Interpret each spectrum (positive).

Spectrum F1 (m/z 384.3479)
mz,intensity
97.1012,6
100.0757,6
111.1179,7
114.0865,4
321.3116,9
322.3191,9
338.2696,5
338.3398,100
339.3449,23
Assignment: Composition C23H46NO3+; not identified further. This scan alone may not settle the call. Estimated probability 0.96. Observed at 7.7 min.
Peaks:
338.3398 C22H44NO+ loss of CH2O2
100.0757 C5H10NO+
97.1012 C7H13+

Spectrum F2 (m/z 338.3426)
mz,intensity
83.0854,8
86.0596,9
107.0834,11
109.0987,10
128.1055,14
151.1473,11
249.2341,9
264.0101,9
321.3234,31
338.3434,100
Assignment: Composition C22H44NO+; not identified further. This scan alone may not settle the call. Observed at 7.7 min.

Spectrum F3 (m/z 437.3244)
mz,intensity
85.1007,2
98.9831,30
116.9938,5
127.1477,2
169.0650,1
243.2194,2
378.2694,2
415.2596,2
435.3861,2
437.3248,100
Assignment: Best ion formula, uncertain: C24H46NaO5+. This ion alone may not settle the call. Estimated probability 0.51. Observed at 7.7 min.
Peaks:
437.3248 C24H46NaO5+ precursor
127.1477 C9H19+
85.1007 C6H13+

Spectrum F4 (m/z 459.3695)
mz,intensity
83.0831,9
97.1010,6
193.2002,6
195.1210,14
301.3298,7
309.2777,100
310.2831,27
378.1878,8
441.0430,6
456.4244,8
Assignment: A weak lead: FA 18:1 ester of tetraethylene glycol, C26H50O6, [M+H]+. This scan alone may not settle the call. Estimated probability 0.50. Observed at 7.7 min.
Peaks:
309.2777 C20H37O2+ loss of C6H14O4
195.1210 C8H19O5+
97.1010 C7H13+

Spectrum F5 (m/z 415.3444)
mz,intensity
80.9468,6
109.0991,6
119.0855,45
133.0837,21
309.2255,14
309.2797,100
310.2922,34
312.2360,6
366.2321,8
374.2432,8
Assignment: [M+H]+ of C24H46O5; a weak lead is 2-[2-(2-hydroxyethoxy)ethoxy]ethyl (Z)-octadec-9-enoate, CCCCCCCCC=CCCCCCCCC(=O)OCCOCCOCCO or something close to it. This scan alone may not settle the call. Estimated probability 0.65. Observed at 7.7 min.
Chance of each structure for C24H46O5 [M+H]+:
2-[2-(2-hydroxyethoxy)ethoxy]ethyl (Z)-octadec-9-enoate, CCCCCCCCC=CCCCCCCCC(=O)OCCOCCOCCO 0.65
none of these 0.35
Peaks:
309.2797 C20H37O2+ loss of C4H10O3
119.0855 C9H11+

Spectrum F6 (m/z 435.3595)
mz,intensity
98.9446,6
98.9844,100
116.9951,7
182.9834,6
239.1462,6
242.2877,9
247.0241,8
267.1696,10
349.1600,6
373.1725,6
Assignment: [M+H]+ of C24H51O4P; a weak lead is Tris(2-ethylhexyl)phosphate, CCCCC(CC)COP(=O)(OCC(CC)CCCC)OCC(CC)CCCC or something close to it. This scan alone may not settle the call. Estimated probability 0.51. Observed at 7.7 min.
Chance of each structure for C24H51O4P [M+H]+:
Tris(2-ethylhexyl)phosphate, CCCCC(CC)COP(=O)(OCC(CC)CCCC)OCC(CC)CCCC 0.27
didodecyl hydrogen phosphate, CCCCCCCCCCCCOP(=O)(O)OCCCCCCCCCCCC 0.06
tetracosyl dihydrogen phosphate, CCCCCCCCCCCCCCCCCCCCCCCCOP(=O)(O)O 0.04
trioctyl phosphate, CCCCCCCCOP(=O)(OCCCCCCCC)OCCCCCCCC 0.04
none of these 0.59
Peaks:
98.9844 H4O4P+

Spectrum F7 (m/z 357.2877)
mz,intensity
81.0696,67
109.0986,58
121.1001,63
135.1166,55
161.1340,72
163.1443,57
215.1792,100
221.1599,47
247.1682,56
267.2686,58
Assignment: Small ions: 135.1166 C10H15+, 121.1001 C9H13+, 81.0696 C6H9+. Observed at 7.8 min.

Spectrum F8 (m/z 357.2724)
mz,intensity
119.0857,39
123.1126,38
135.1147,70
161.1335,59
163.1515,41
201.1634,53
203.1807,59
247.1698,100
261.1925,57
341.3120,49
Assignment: Small ions: 119.0857 C9H11+. Observed at 7.8 min.

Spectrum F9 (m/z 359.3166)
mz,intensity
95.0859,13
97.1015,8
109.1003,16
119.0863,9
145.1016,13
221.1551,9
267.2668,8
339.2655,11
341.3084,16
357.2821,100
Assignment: Best ion formula, uncertain: C21H43O4+. Observed at 7.8 min.

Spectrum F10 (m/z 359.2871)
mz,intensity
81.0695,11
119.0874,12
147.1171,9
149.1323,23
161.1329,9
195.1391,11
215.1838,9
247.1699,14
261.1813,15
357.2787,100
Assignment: Small ions: 149.1323 C11H17+, 147.1171 C11H15+, 81.0695 C6H9+. Observed at 7.8 min.

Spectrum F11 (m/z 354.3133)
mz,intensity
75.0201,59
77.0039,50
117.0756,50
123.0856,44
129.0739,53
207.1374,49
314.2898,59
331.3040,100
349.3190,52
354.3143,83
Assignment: Best ion formula, uncertain: C23H41NNa+. This ion alone may not settle the call. Much of the strong signal is not assigned to this ion. Observed at 7.8 min.

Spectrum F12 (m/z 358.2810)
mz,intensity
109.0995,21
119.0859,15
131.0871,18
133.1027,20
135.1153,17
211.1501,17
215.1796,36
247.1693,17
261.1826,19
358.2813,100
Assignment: Small ions: 119.0859 C9H11+. Observed at 7.8 min.

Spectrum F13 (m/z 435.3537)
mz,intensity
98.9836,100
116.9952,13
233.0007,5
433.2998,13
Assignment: Best ion formula, uncertain: C24H48N2NaO3+. This scan alone may not settle the call. Estimated probability 0.68. Observed at 7.8 min.
Chance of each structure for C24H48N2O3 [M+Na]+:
2-amino-6-(octadecanoylamino)hexanoic acid, CCCCCCCCCCCCCCCCCC(=O)NCCCCC(N)C(=O)O 0.34
none of these 0.66

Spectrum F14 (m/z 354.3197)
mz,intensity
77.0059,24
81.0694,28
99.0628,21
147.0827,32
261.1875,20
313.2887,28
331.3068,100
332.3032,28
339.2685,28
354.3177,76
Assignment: Small ions: 81.0694 C6H9+. Observed at 7.9 min.

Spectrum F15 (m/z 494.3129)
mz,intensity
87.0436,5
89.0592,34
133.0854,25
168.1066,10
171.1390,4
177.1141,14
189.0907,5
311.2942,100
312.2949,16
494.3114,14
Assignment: Small ions: 89.0592 C4H9O2+, 87.0436 C4H7O2+. Commonly read as 89.0592 (polyethylene glycol unit), though other structures fit. Observed at 7.9 min.

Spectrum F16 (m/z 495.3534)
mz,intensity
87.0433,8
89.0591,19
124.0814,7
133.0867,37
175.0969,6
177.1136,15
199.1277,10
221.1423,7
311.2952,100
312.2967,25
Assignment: Best ion formula, uncertain: C24H52N2O6P+. This scan alone may not settle the call. Estimated probability 0.70. Observed at 7.9 min.
Peaks:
311.2952 C20H39O2+ loss of C4H13N2O4P
87.0433 C4H7O2+

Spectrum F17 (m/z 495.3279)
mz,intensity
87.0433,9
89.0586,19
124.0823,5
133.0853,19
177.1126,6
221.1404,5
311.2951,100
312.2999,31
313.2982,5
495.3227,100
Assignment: Small ions: 89.0586 C4H9O2+, 87.0433 C4H7O2+. Commonly read as 89.0586 (polyethylene glycol unit), though other structures fit. Observed at 7.9 min.

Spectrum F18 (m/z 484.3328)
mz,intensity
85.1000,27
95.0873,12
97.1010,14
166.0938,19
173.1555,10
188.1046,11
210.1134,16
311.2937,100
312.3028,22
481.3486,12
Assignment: Small ions: 97.1010 C7H13+, 85.1000 C6H13+. Observed at 7.9 min.

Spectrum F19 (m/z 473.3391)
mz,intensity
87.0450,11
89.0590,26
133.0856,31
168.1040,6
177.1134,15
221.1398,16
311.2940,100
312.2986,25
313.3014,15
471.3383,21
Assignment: Small ions: 89.0590 C4H9O2+. Commonly read as 89.0590 (polyethylene glycol unit), though other structures fit. Observed at 7.9 min.

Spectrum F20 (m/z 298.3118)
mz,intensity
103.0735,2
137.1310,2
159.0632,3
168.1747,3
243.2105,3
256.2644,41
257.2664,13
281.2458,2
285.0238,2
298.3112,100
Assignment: Ion C19H40NO+, likely [M+H]+ of C19H39NO; structure open. Likely class: Fatty Acyls. This scan alone may not settle the call. Estimated probability 0.92. Observed at 7.9 min.
Peaks:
298.3112 C19H40NO+ precursor
256.2644 C16H34NO+ loss of C3H6
168.1747 C11H22N+ loss of C8H18O

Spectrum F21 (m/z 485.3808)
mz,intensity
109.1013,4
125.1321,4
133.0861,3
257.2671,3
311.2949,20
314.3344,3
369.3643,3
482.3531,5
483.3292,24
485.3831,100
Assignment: Best ion formula, uncertain: C28H53O6+. This scan alone may not settle the call. Observed at 7.9 min.

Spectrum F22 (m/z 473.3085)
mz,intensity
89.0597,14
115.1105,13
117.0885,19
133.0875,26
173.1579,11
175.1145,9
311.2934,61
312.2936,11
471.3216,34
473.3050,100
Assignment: Small ions: 89.0597 C4H9O2+. Commonly read as 89.0597 (polyethylene glycol unit), though other structures fit. Observed at 7.9 min.

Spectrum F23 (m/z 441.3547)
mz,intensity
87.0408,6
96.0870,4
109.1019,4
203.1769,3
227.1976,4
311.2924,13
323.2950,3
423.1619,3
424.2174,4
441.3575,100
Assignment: Best ion formula, uncertain: C26H49O5+. This scan alone may not settle the call. Observed at 7.9 min.

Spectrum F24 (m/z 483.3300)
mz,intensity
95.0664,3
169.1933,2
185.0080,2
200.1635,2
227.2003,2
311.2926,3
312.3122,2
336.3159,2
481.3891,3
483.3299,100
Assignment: Best ion formula, uncertain: C25H48NaO7+. This ion alone may not settle the call. Observed at 8.0 min.

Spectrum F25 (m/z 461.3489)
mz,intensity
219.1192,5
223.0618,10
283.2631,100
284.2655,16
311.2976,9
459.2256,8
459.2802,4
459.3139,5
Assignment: Best ion formula, uncertain: C25H49O7+. This scan alone may not settle the call. Estimated probability 0.69. Observed at 8.0 min.
Peaks:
283.2631 C18H35O2+ loss of C7H14O5

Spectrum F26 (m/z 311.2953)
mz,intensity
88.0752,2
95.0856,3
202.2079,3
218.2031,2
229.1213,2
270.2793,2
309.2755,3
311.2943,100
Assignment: Best ion formula, uncertain: C20H39O2+. Observed at 8.0 min.

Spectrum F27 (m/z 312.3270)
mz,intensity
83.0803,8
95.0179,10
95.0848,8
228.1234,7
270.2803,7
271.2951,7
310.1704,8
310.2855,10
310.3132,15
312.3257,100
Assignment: Composition C20H42NO+; not identified further. This scan alone may not settle the call. Observed at 8.1 min.

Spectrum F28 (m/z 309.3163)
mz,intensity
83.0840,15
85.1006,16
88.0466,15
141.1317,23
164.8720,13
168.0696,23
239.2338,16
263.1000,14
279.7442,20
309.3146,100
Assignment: Best ion formula, uncertain: C21H41O+. This scan alone may not settle the call. Observed at 8.1 min.

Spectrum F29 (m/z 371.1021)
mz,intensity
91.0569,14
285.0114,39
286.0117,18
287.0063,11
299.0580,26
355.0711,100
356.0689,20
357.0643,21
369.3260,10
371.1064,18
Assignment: Likely siloxane background ion. Estimated probability 0.95. Observed at 8.1 min.

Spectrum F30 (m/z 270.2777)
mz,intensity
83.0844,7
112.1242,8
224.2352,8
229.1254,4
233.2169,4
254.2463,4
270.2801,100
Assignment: Best ion formula, uncertain: C17H36NO+. This scan alone may not settle the call. Estimated probability 0.84. Observed at 8.1 min.
Peaks:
270.2801 C17H36NO+ precursor
254.2463 C16H32NO+ loss of CH4
83.0844 C6H11+ loss of C11H25NO

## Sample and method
Sample origin: Homo sapiens
Acquired on: maXis
Study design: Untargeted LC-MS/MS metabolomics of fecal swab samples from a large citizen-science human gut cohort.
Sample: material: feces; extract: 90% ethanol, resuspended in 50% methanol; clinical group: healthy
Data set: AmericanGut3K dataset
Accession: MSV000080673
